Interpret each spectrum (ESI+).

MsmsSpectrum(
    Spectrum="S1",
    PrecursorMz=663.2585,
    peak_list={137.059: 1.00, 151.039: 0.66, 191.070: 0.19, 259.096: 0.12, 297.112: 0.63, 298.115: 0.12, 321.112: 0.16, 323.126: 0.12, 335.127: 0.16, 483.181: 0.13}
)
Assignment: Tentative composition C40H39O9+. Estimated probability 0.59. tR 3.6 min.
Annotated peaks: m/z 137.059 C8H9O2+; m/z 151.039 C8H7O3+; m/z 191.070 C11H11O3+; m/z 259.096 C15H15O4+; m/z 297.112 C18H17O4+; m/z 321.112 C20H17O4+; m/z 323.126 C20H19O4+; m/z 335.127 C21H19O4+; m/z 483.181 C30H27O6+

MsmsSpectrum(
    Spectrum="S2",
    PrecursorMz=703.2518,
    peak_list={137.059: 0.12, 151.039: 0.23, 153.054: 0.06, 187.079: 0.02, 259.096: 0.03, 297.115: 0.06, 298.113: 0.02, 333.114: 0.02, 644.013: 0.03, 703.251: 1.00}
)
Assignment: Tentatively Ramonanin B, (rel)-, C=C1C(c2ccc(O)c(OC)c2)OC(c2ccc(O)c(OC)c2)C12CCC1=C(C2)C(c2ccc(O)c(OC)c2)OC1c1ccc(O)c(OC)c1 (C40H40O10, [M+Na]+). Estimated probability 0.53. tR 3.8 min.
Possible structures for C40H40O10 [M+Na]+ (probability): 0.53 Ramonanin B, (rel)-, C=C1C(c2ccc(O)c(OC)c2)OC(c2ccc(O)c(OC)c2)C12CCC1=C(C2)C(c2ccc(O)c(OC)c2)OC1c1ccc(O)c(OC)c1; 0.47 not listed
Annotated peaks: m/z 137.059 C8H9O2+; m/z 151.039 C8H7O3+; m/z 153.054 C8H9O3+; m/z 259.096 C15H15O4+; m/z 333.114 C12H22NaO9+; m/z 703.251 C40H40NaO10+ precursor

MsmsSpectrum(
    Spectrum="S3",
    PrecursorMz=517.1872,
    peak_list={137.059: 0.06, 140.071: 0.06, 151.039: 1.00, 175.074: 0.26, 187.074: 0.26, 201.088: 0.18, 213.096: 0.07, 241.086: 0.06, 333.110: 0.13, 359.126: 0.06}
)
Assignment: Tentative composition C30H29O8+. Estimated probability 0.56. tR 3.6 min.
Annotated peaks: m/z 137.059 C8H9O2+; m/z 151.039 C8H7O3+; m/z 187.074 C12H11O2+; m/z 213.096 C7H17O7+; m/z 241.086 C15H13O3+; m/z 359.126 C23H19O4+

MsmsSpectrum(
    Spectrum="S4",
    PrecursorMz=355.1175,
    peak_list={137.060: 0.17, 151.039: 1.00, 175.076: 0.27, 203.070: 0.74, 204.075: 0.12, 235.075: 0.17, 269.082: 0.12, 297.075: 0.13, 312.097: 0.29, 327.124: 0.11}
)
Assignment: Ion C20H19O6+, likely [M+H]+ of C20H18O6; structure open. Estimated probability 0.85. tR 3.6 min.
Possible structures for C20H18O6 [M+H]+ (probability): 0.18 Preussidone, COc1cc(C2=CC(=O)C(C)(c3ccc(O)c(OC)c3)C2=O)ccc1O; 0.08 COc1cc(C2Oc3c(OC)cc(C=CC=O)cc3C2C=O)ccc1O; 0.05 COc1cc(C=C(C=O)C(C=O)=Cc2ccc(O)c(OC)c2)ccc1O; 0.03 COc1cc(-c2oc(-c3ccc(O)c(OC)c3)c(C=O)c2C)ccc1O (in silico); 0.66 not listed
Annotated peaks: m/z 137.060 C8H9O2+; m/z 151.039 C8H7O3+; m/z 203.070 C12H11O3+; m/z 235.075 C16H11O2+; m/z 297.075 C17H13O5+

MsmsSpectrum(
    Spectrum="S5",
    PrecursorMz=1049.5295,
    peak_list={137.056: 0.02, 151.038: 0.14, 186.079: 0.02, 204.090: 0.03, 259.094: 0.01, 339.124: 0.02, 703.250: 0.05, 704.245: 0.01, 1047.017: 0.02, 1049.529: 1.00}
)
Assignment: Ion C52H82NaO20+, likely [M+Na]+ of C52H82O20; structure open. Another ion of the same compound would help confirm this. Estimated probability 0.89. tR 3.7 min.
Annotated peaks: m/z 137.056 C6H10NaO2+; m/z 151.038 C8H7O3+; m/z 259.094 C13H16NaO4+

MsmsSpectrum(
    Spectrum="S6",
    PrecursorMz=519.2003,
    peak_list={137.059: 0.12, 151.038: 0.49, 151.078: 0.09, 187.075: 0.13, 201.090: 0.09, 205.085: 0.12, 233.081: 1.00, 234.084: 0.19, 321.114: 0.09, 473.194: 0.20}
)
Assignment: Tentative composition C30H31O8+. Estimated probability 0.89. tR 3.7 min.
Annotated peaks: m/z 137.059 C8H9O2+; m/z 151.038 C8H7O3+; m/z 187.075 C12H11O2+; m/z 201.090 C13H13O2+; m/z 205.085 C12H13O3+; m/z 233.081 C13H13O4+; m/z 473.194 C29H29O6+

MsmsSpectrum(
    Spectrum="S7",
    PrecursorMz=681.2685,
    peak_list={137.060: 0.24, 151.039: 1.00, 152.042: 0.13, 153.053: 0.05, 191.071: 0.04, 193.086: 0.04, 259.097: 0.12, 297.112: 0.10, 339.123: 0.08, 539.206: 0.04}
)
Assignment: Tentatively Ramonanin B, (rel)-, C=C1C(c2ccc(O)c(OC)c2)OC(c2ccc(O)c(OC)c2)C12CCC1=C(C2)C(c2ccc(O)c(OC)c2)OC1c1ccc(O)c(OC)c1 (C40H40O10, [M+H]+). Estimated probability 0.68. tR 3.8 min.
Possible structures for C40H40O10 [M+H]+ (probability): 0.68 Ramonanin B, (rel)-, C=C1C(c2ccc(O)c(OC)c2)OC(c2ccc(O)c(OC)c2)C12CCC1=C(C2)C(c2ccc(O)c(OC)c2)OC1c1ccc(O)c(OC)c1; 0.32 not listed
Annotated peaks: m/z 137.060 C8H9O2+; m/z 151.039 C8H7O3+; m/z 259.097 C15H15O4+; m/z 297.112 C18H17O4+; m/z 339.123 C20H19O5+

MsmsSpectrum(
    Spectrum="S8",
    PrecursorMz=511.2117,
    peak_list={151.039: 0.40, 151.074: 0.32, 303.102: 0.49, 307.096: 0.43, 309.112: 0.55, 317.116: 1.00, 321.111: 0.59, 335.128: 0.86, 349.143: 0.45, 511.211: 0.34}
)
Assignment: Probably not a sample metabolite as such: calcium adduct ion, CaC18H39N4O8S+. Estimated probability 0.65. tR 3.8 min.
